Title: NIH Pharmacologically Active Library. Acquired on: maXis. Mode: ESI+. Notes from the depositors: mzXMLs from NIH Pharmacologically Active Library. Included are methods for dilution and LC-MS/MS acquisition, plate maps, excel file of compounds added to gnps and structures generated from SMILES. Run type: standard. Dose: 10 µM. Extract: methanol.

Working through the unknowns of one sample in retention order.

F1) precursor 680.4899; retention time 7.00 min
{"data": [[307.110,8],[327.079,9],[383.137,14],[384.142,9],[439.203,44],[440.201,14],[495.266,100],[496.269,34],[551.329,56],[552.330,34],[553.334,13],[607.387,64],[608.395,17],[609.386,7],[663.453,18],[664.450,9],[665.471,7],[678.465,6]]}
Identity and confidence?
[M+NH4]+ of C42H63O4P, probably Tris(2,4-di-tert-butylphenyl)phosphate, CC(C)(C)c1ccc(OP(=O)(Oc2ccc(C(C)(C)C)cc2C(C)(C)C)Oc2ccc(C(C)(C)C)cc2C(C)(C)C)c(C(C)(C)C)c1.
Structure candidates for C42H63O4P [M+NH4]+, most likely first: Tris(2,4-di-tert-butylphenyl)phosphate, CC(C)(C)c1ccc(OP(=O)(Oc2ccc(C(C)(C)C)cc2C(C)(C)C)Oc2ccc(C(C)(C)C)cc2C(C)(C)C)c(C(C)(C)C)c1 (82%); none of these (18%)
Peak assignments: 664.450 C41H63NO4P+ (CH4 lost); 663.453 C42H64O4P+ (NH3 lost); 607.387 C38H56O4P+ (C4H11N lost); 551.329 C34H48O4P+; 495.266 C30H40O4P+; 440.201 C25H31NO4P+; 439.203 C26H32O4P+; 383.137 C22H24O4P+

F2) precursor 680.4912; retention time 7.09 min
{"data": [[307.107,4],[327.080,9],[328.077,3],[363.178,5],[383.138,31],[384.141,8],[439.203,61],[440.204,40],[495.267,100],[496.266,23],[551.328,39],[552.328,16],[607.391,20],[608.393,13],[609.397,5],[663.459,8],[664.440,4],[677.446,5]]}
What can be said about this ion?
Tentatively Tris(2,4-di-tert-butylphenyl)phosphate, CC(C)(C)c1ccc(OP(=O)(Oc2ccc(C(C)(C)C)cc2C(C)(C)C)Oc2ccc(C(C)(C)C)cc2C(C)(C)C)c(C(C)(C)C)c1 (C42H63O4P, [M+NH4]+).
Structure candidates for C42H63O4P [M+NH4]+, most likely first: Tris(2,4-di-tert-butylphenyl)phosphate, CC(C)(C)c1ccc(OP(=O)(Oc2ccc(C(C)(C)C)cc2C(C)(C)C)Oc2ccc(C(C)(C)C)cc2C(C)(C)C)c(C(C)(C)C)c1 (59%); none of these (41%)
Peak assignments: 664.440 C41H63NO4P+ (CH4 lost); 663.459 C42H64O4P+ (NH3 lost); 607.391 C38H56O4P+ (C4H11N lost); 552.328 C33H47NO4P+; 551.328 C34H48O4P+; 495.267 C30H40O4P+; 439.203 C26H32O4P+; 383.138 C22H24O4P+

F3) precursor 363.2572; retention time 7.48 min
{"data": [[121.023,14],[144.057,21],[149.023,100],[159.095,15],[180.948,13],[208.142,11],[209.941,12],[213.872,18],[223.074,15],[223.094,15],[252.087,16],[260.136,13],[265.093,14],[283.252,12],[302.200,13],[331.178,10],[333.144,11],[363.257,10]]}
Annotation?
Tentative composition C22H35O4+. A better scan would help confirm this. Some main peaks are unassigned, so the spectrum may be mixed.

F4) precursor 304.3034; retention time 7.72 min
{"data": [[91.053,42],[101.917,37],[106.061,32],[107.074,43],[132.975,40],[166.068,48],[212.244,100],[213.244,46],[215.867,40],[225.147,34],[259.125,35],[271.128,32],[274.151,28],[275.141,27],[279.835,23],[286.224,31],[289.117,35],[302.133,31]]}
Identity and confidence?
Tentative composition C21H38N+. A better scan would help confirm this. Some main peaks are unassigned, so the spectrum may be mixed.

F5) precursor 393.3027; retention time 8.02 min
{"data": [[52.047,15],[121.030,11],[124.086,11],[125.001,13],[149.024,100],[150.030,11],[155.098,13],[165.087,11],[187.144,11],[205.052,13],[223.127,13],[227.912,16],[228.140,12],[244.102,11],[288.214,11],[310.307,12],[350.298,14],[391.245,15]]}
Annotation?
Tentative composition C22H42NaO4+. A better scan would help confirm this.

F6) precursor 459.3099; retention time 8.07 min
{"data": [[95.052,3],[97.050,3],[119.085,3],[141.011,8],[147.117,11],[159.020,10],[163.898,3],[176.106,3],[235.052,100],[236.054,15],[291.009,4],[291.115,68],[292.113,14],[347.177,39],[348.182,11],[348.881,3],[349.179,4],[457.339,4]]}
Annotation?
C28H44O3P+; most likely C28H43O3P as [M+H]+. No structure assigned.
Structure candidates for C28H43O3P [M+H]+, most likely first: bis(2,4-ditert-butylphenyl) hydrogen phosphite, CC(C)(C)c1ccc(OP(O)Oc2ccc(C(C)(C)C)cc2C(C)(C)C)c(C(C)(C)C)c1 (49%); bis(3,5-ditert-butylphenyl) hydrogen phosphite, CC(C)(C)c1cc(OP(O)Oc2cc(C(C)(C)C)cc(C(C)(C)C)c2)cc(C(C)(C)C)c1 (3%); bis(3,4-ditert-butylphenyl) hydrogen phosphite, CC(C)(C)c1ccc(OP(O)Oc2ccc(C(C)(C)C)c(C(C)(C)C)c2)cc1C(C)(C)C (3%); none of these (45%)
Peak assignments: 347.177 C20H28O3P+; 291.115 C16H20O3P+; 159.020 C6H8O3P+; 147.117 C11H15+

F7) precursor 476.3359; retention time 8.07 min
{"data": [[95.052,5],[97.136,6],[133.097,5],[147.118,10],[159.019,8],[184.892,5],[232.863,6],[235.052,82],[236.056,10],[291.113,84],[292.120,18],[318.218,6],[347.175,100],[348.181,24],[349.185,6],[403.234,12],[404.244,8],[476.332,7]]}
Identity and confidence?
Tentatively bis(2,4-ditert-butylphenyl) hydrogen phosphite, CC(C)(C)c1ccc(OP(O)Oc2ccc(C(C)(C)C)cc2C(C)(C)C)c(C(C)(C)C)c1 (C28H43O3P, [M+NH4]+).
Structure candidates for C28H43O3P [M+NH4]+, most likely first: bis(2,4-ditert-butylphenyl) hydrogen phosphite, CC(C)(C)c1ccc(OP(O)Oc2ccc(C(C)(C)C)cc2C(C)(C)C)c(C(C)(C)C)c1 (54%); none of these (46%)
Peak assignments: 476.332 precursor; 403.234 C24H36O3P+ (C4H11N lost); 347.175 C20H28O3P+; 318.218 C16H33NO3P+; 291.113 C16H20O3P+; 159.019 C6H8O3P+

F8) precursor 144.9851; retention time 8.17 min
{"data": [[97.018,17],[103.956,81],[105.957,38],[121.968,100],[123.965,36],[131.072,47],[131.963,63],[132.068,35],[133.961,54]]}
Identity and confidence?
Reads as inorganic or metal-containing ion.
